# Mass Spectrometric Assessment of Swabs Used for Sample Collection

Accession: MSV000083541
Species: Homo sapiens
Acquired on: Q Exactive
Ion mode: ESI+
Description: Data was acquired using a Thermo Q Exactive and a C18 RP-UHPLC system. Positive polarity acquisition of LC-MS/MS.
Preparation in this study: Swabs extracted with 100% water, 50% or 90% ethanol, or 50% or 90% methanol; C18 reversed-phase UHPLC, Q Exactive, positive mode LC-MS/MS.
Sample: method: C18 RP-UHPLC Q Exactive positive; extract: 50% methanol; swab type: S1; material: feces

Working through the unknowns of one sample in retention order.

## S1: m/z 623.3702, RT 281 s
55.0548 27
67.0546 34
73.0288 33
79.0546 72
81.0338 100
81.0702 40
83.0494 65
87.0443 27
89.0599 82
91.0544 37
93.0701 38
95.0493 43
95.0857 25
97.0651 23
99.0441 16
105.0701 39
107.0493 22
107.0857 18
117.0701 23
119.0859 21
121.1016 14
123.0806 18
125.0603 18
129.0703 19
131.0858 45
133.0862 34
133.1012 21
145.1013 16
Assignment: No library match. Tentative formulas, best first: C34H56O8P+, score 0.51. If right, neutral C34H55O8P, [M+H]+. Under C34H56O8P+: fragment formulas: 145.1013 C11H13+, 131.0858 C10H11+, 129.0703 C10H9+, 125.0603 C7H9O2+, 123.0806 C8H11O+, 121.1016 C9H13+, 119.0859 C9H11+, 117.0701 C9H9+, 107.0857 C8H11+, 107.0493 C7H7O+, 105.0701 C8H9+, 99.0441 C5H7O2+, 97.0651 C6H9O+, 95.0857 C7H11+, 95.0493 C6H7O+, 93.0701 C7H9+, 91.0544 C7H7+, 87.0443 C4H7O2+, 83.0494 C5H7O+, 81.0702 C6H9+, 81.0338 C5H5O+, 79.0546 C6H7+, 73.0288 C3H5O2+, 67.0546 C5H7+, 55.0548 C4H7+.

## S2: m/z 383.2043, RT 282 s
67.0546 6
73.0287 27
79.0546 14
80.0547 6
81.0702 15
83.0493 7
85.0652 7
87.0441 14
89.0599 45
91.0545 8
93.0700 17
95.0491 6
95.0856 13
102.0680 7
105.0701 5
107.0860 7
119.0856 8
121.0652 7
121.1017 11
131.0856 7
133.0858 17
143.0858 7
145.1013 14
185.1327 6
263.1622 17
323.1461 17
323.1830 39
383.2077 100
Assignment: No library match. Tentative formulas, best first: C18H32NaO7+, score 0.09. Neutral losses: C2H4O2 to 323.1830. Small ions: 145.1013 C11H13+, 143.0858 C11H11+, 131.0856 C10H11+, 121.1017 C9H13+, 121.0652 C8H9O+, 119.0856 C9H11+, 107.0860 C8H11+, 105.0701 C8H9+, 95.0856 C7H11+, 95.0491 C6H7O+, 93.0700 C7H9+, 91.0545 C7H7+, 89.0599 C4H9O2+, 87.0441 C4H7O2+, 85.0652 C5H9O+, 83.0493 C5H7O+, 81.0702 C6H9+, 79.0546 C6H7+, 73.0287 C3H5O2+, 67.0546 C5H7+.

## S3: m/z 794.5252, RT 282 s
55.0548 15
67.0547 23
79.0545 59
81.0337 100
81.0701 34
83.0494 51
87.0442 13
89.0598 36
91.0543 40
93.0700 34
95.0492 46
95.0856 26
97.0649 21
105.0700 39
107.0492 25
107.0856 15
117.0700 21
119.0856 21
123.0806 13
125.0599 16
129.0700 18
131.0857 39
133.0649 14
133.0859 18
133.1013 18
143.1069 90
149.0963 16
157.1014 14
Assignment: C40H76NO14+; most likely C40H72O14 as [M+NH4]+. No structure assigned.
Chance of each structure for C40H72O14 [M+NH4]+: Roselipin 1B, CCC(C)CC(C)CC(C)C(OC1OC(CO)C(O)C(O)C1O)C(C)C=C(C)C(O)C(C)C=C(C)C(O)C(C)C=C(C)C(=O)OCC(O)C(O)C(O)CO 23% | CCC(C)C(C)CC(C)CC(OC1OC(CO)C(O)C(O)C1O)C(C)C=C(C)C(O)C(C)C=C(C)C(O)C(C)C=C(C)C(=O)OCC(O)C(O)C(O)CO 5% | CCC(C)CC(C)CC(C)C(OC1OC(CO)C(O)C(O)C1O)C(C)C=C(C)CC(C)(O)C=C(C)C(O)C(C)C=C(C)C(=O)OCC(O)C(O)C(O)CO 3% | not listed 69%
Fragment ions: m/z 157.1014 C12H13+ | m/z 149.0963 C10H13O+ | m/z 143.1069 C8H15O2+ | m/z 133.0649 C9H9O+ | m/z 131.0857 C10H11+ | m/z 129.0700 C10H9+ | m/z 125.0599 C7H9O2+ | m/z 123.0806 C8H11O+ | m/z 119.0856 C9H11+ | m/z 117.0700 C9H9+ | m/z 107.0856 C8H11+ | m/z 107.0492 C7H7O+ | m/z 105.0700 C8H9+ | m/z 97.0649 C6H9O+ | m/z 95.0856 C7H11+ | m/z 95.0492 C6H7O+ | m/z 93.0700 C7H9+ | m/z 91.0543 C7H7+ | m/z 89.0598 C4H9O2+ | m/z 87.0442 C4H7O2+ | m/z 83.0494 C5H7O+ | m/z 81.0701 C6H9+ | m/z 81.0337 C5H5O+ | m/z 79.0545 C6H7+ | m/z 67.0547 C5H7+ | m/z 55.0548 C4H7+

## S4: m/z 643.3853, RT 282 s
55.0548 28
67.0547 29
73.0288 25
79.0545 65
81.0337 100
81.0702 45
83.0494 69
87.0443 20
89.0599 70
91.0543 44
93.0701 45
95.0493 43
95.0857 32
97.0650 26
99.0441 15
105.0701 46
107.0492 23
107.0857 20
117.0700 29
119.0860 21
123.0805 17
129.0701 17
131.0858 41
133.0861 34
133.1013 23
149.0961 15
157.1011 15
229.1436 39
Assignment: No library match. Tentative formulas, best first: C37H55O9+, score 0.19. Small ions: 157.1011 C12H13+, 149.0961 C10H13O+, 131.0858 C10H11+, 129.0701 C10H9+, 123.0805 C8H11O+, 119.0860 C9H11+, 117.0700 C9H9+, 107.0857 C8H11+, 107.0492 C7H7O+, 105.0701 C8H9+, 99.0441 C5H7O2+, 97.0650 C6H9O+, 95.0857 C7H11+, 95.0493 C6H7O+, 93.0701 C7H9+, 91.0543 C7H7+, 89.0599 C4H9O2+, 87.0443 C4H7O2+, 83.0494 C5H7O+, 81.0702 C6H9+, 81.0337 C5H5O+, 79.0545 C6H7+, 73.0288 C3H5O2+, 67.0547 C5H7+, 55.0548 C4H7+.

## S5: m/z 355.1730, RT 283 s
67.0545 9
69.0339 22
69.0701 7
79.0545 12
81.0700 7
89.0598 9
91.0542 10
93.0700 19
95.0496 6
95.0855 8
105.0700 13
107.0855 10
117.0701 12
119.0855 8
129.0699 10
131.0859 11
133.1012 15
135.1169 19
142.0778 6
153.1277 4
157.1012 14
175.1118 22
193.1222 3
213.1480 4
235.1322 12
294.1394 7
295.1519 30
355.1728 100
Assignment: Best ion formula, uncertain: C16H28NaO7+.
Fragment ions: m/z 355.1728 C16H28NaO7+ precursor | m/z 295.1519 C14H24NaO5+ loss of C2H4O2 | m/z 235.1322 C14H19O3+ | m/z 213.1480 C12H21O3+ | m/z 193.1222 C12H17O2+ | m/z 175.1118 C12H15O+ | m/z 157.1012 C12H13+ | m/z 153.1277 C10H17O+ | m/z 142.0778 C11H10+• | m/z 135.1169 C10H15+ | m/z 131.0859 C10H11+ | m/z 129.0699 C10H9+ | m/z 119.0855 C9H11+ | m/z 117.0701 C9H9+ | m/z 107.0855 C8H11+ | m/z 105.0700 C8H9+ | m/z 95.0855 C7H11+ | m/z 95.0496 C6H7O+ | m/z 93.0700 C7H9+ | m/z 91.0542 C7H7+ | m/z 89.0598 C4H9O2+ | m/z 81.0700 C6H9+ | m/z 79.0545 C6H7+ | m/z 69.0701 C5H9+ | m/z 69.0339 C4H5O+ | m/z 67.0545 C5H7+

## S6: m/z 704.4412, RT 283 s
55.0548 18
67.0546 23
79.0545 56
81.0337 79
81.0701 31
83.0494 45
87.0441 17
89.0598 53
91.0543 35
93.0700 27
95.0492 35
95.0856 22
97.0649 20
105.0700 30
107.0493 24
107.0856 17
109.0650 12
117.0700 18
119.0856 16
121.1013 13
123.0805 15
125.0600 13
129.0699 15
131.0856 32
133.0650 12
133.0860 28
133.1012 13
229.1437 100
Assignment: Best ion formula, uncertain: C32H66NO15+. This spectrum alone may not be enough to confirm it.
Fragment ions: m/z 229.1437 C12H21O4+ | m/z 133.0650 C9H9O+ | m/z 131.0856 C10H11+ | m/z 129.0699 C10H9+ | m/z 125.0600 C7H9O2+ | m/z 123.0805 C8H11O+ | m/z 121.1013 C9H13+ | m/z 119.0856 C9H11+ | m/z 117.0700 C9H9+ | m/z 109.0650 C7H9O+ | m/z 107.0856 C8H11+ | m/z 107.0493 C7H7O+ | m/z 105.0700 C8H9+ | m/z 97.0649 C6H9O+ | m/z 95.0856 C7H11+ | m/z 95.0492 C6H7O+ | m/z 93.0700 C7H9+ | m/z 91.0543 C7H7+ | m/z 89.0598 C4H9O2+ | m/z 87.0441 C4H7O2+ | m/z 83.0494 C5H7O+ | m/z 81.0701 C6H9+ | m/z 81.0337 C5H5O+ | m/z 79.0545 C6H7+ | m/z 67.0546 C5H7+ | m/z 55.0548 C4H7+

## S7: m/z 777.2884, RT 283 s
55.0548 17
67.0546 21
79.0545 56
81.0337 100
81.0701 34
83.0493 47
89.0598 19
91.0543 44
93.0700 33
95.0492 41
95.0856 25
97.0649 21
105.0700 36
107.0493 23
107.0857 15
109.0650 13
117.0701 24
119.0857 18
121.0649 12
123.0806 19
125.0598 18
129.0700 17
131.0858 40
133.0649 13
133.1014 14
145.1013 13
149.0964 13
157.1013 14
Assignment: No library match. No confident formula. Small ions: 157.1013 C12H13+, 149.0964 C10H13O+, 145.1013 C11H13+, 131.0858 C10H11+, 129.0700 C10H9+, 125.0598 C7H9O2+, 123.0806 C8H11O+, 121.0649 C8H9O+, 119.0857 C9H11+, 117.0701 C9H9+, 109.0650 C7H9O+, 107.0857 C8H11+, 107.0493 C7H7O+, 105.0700 C8H9+, 97.0649 C6H9O+, 95.0856 C7H11+, 95.0492 C6H7O+, 93.0700 C7H9+, 91.0543 C7H7+, 89.0598 C4H9O2+, 83.0493 C5H7O+, 81.0701 C6H9+, 81.0337 C5H5O+, 79.0545 C6H7+, 67.0546 C5H7+, 55.0548 C4H7+.

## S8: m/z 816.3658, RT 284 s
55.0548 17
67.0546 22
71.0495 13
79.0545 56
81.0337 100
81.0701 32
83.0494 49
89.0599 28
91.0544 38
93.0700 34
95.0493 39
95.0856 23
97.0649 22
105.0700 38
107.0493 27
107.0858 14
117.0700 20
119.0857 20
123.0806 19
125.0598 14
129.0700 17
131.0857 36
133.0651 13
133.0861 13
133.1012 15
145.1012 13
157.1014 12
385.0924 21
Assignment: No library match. No confident formula. Small ions: 157.1014 C12H13+, 145.1012 C11H13+, 131.0857 C10H11+, 129.0700 C10H9+, 125.0598 C7H9O2+, 123.0806 C8H11O+, 119.0857 C9H11+, 117.0700 C9H9+, 107.0858 C8H11+, 107.0493 C7H7O+, 105.0700 C8H9+, 97.0649 C6H9O+, 95.0856 C7H11+, 95.0493 C6H7O+, 93.0700 C7H9+, 91.0544 C7H7+, 89.0599 C4H9O2+, 83.0494 C5H7O+, 81.0701 C6H9+, 81.0337 C5H5O+, 79.0545 C6H7+, 71.0495 C4H7O+, 67.0546 C5H7+, 55.0548 C4H7+.
